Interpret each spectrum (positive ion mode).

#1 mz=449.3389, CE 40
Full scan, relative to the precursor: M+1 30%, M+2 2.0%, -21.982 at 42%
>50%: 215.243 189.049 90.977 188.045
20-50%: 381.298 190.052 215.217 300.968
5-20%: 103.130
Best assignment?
The ion is C29H46NaO2+. Another ion of the same compound would help confirm this. It comes off at 10.5 min.

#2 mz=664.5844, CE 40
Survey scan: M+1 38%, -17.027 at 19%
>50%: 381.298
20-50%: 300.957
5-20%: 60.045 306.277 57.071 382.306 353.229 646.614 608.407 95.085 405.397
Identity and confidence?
Low-mass fragments fit 95.085 C7H11+, 60.045 C2H6NO+, 57.071 C4H9+. No confident formula. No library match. It comes off at 10.5 min.

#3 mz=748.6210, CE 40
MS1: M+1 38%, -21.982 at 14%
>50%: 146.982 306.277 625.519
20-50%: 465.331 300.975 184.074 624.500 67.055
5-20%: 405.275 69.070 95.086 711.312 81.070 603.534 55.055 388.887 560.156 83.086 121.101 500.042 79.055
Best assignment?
Low-mass fragments fit 95.086 C7H11+, 83.086 C6H11+, 81.070 C6H9+, 79.055 C6H7+, 69.070 C5H9+, 67.055 C5H7+, 55.055 C4H7+. No confident formula. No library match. It comes off at 10.5 min.

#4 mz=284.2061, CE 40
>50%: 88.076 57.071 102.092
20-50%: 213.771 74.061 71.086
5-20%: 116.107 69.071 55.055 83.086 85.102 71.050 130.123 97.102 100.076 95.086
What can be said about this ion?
Low-mass fragments fit 116.107 C6H14NO+, 102.092 C5H12NO+, 100.076 C5H10NO+, 97.102 C7H13+, 95.086 C7H11+, 88.076 C4H10NO+, 85.102 C6H13+, 83.086 C6H11+, 74.061 C3H8NO+, 71.086 C5H11+, 71.050 C4H7O+, 69.071 C5H9+, 57.071 C4H9+. No confident formula. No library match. The spectrum may be mixed. It comes off at 10.5 min.

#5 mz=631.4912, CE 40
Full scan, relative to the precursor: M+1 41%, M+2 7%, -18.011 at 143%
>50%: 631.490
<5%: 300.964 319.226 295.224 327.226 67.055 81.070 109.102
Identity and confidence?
The ion is C37H68NaO6+. It comes off at 10.5 min.

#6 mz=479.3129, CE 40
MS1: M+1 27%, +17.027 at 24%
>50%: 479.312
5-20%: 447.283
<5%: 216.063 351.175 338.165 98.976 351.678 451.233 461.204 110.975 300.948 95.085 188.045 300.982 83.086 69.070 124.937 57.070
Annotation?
Best ion formula, uncertain: C24H48O7P+. Another ion of the same compound would help confirm this. It comes off at 10.5 min.

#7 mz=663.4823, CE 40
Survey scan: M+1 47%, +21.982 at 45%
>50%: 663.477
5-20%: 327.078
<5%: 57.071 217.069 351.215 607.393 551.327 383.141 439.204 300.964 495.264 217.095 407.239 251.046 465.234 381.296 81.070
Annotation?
Low-mass fragments fit 81.070 C6H9+, 57.071 C4H9+. No confident formula. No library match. It comes off at 10.5 min.

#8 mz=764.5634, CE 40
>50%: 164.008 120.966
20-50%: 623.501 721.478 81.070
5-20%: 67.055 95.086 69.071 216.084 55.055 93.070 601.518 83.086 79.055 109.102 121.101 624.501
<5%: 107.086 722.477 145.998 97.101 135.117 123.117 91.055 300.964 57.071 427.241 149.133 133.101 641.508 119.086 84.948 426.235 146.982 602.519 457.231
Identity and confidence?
Low-mass fragments fit 121.101 C9H13+, 109.102 C8H13+, 95.086 C7H11+, 93.070 C7H9+, 83.086 C6H11+, 81.070 C6H9+, 79.055 C6H7+, 69.071 C5H9+, 67.055 C5H7+, 55.055 C4H7+. No confident formula. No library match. The spectrum may be mixed. It comes off at 10.5 min.

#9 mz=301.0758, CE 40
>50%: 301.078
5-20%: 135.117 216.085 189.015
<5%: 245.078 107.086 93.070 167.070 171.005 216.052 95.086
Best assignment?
Low-mass fragments fit 135.117 C10H15+, 107.086 C8H11+, 95.086 C7H11+, 93.070 C7H9+. No confident formula. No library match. The spectrum may be mixed. It comes off at 10.5 min.

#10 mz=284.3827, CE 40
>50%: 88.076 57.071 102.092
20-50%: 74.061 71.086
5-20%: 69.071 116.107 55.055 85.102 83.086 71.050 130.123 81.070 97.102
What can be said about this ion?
Low-mass fragments fit 83.086 C6H11+, 81.070 C6H9+, 74.061 C3H8NO+, 71.086 C5H11+, 71.050 C4H7O+, 69.071 C5H9+, 57.071 C4H9+. No confident formula. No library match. The spectrum may be mixed. It comes off at 10.5 min.

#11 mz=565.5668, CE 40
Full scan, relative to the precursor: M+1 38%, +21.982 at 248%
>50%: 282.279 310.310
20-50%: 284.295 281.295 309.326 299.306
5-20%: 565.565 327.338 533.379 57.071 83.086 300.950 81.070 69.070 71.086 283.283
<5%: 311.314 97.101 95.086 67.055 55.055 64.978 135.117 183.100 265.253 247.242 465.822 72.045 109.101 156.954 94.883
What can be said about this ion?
Tentatively N-[2-(hexadecanoylamino)ethyl]octadecanamide, CCCCCCCCCCCCCCCCCC(=O)NCCNC(=O)CCCCCCCCCCCCCCC or a related isomer (C36H72N2O2, [M+H]+). (p = 0.52). It comes off at 10.6 min.
Annotated peaks: m/z 565.565 C36H73N2O2+ precursor; m/z 327.338 C20H43N2O+; m/z 310.310 C20H40NO+; m/z 309.326 C20H41N2+; m/z 299.306 C18H39N2O+; m/z 284.295 C18H38NO+; m/z 282.279 C18H36NO+; m/z 97.101 C7H13+; m/z 95.086 C7H11+; m/z 83.086 C6H11+; m/z 81.070 C6H9+; m/z 71.086 C5H11+; m/z 69.070 C5H9+; m/z 67.055 C5H7+; m/z 57.071 C4H9+; m/z 55.055 C4H7+
Chance of each structure for C36H72N2O2 [M+H]+: N-[2-(hexadecanoylamino)ethyl]octadecanamide, CCCCCCCCCCCCCCCCCC(=O)NCCNC(=O)CCCCCCCCCCCCCCC: 0.41; something else: 0.59

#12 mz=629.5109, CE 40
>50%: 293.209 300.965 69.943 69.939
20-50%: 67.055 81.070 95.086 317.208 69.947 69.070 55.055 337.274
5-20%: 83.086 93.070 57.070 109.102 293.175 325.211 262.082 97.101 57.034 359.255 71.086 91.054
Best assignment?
Best ion formula, uncertain: C38H70NaO5+. The spectrum may be mixed. It comes off at 10.6 min.
Annotated peaks: m/z 359.255 C21H36NaO3+; m/z 337.274 C21H37O3+; m/z 293.209 C16H30NaO3+; m/z 293.175 C17H25O4+; m/z 109.102 C8H13+; m/z 97.101 C7H13+; m/z 95.086 C7H11+; m/z 93.070 C7H9+; m/z 91.054 C7H7+; m/z 83.086 C6H11+; m/z 81.070 C6H9+; m/z 71.086 C5H11+; m/z 69.070 C5H9+; m/z 67.055 C5H7+; m/z 57.070 C4H9+; m/z 57.034 C3H5O+; m/z 55.055 C4H7+

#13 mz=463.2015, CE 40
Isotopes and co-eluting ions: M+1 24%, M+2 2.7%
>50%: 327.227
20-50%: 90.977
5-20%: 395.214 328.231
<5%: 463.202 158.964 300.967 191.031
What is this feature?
No confident formula. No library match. It comes off at 10.6 min.

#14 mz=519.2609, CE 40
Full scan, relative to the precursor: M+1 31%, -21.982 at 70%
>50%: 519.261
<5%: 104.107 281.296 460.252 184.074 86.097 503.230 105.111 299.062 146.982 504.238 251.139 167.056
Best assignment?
Low-mass fragments fit 104.107 C5H14NO+, 86.097 C5H12N+. Often a marker: 104.107 (choline); isomers are possible. No confident formula. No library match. It comes off at 10.6 min.

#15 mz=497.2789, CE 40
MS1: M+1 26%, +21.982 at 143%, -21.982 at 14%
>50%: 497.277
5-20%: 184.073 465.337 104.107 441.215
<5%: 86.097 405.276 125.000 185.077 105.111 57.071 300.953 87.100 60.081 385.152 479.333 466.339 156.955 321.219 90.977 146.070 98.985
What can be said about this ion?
Low-mass fragments fit 104.107 C5H14NO+, 86.097 C5H12N+, 60.081 C3H10N+, 57.071 C4H9+. Often a marker: 104.107 (choline); isomers are possible. No confident formula. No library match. It comes off at 10.6 min.

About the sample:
Source: Triticum aestivum
Mass spectrometer: Thermo Q Exactive HF-X Orbitrap
Material: grain
Strain: Zhoumai 22
Extract: 80% methanol
Method: positive polarity, C18
Run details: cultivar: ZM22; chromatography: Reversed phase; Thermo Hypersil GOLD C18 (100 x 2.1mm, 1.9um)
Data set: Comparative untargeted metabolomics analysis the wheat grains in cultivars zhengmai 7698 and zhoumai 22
